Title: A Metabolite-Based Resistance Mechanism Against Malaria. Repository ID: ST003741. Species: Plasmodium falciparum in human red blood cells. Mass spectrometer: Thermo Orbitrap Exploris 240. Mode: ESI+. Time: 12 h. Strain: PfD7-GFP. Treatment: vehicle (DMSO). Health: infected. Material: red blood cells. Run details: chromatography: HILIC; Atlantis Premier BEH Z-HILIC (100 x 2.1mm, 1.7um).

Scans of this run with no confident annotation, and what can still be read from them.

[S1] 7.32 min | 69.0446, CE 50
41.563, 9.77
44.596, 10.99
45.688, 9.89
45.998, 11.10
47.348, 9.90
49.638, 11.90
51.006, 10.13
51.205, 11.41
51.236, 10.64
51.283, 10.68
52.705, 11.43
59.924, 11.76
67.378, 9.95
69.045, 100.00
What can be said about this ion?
Best ion formula, uncertain: C3H5N2+.

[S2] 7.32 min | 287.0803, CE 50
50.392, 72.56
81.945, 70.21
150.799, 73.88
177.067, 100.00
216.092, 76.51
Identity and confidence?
Best ion formula, uncertain: C9H21O6P2+. This scan alone may not settle the call. Some main peaks are unassigned, so the spectrum may be mixed.

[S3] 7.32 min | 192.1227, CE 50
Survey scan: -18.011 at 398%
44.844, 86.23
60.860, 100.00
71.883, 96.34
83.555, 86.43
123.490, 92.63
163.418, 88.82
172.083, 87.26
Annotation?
Best ion formula, uncertain: C8H18NO4+. This scan alone may not settle the call. Some main peaks are unassigned, so the spectrum may be mixed.
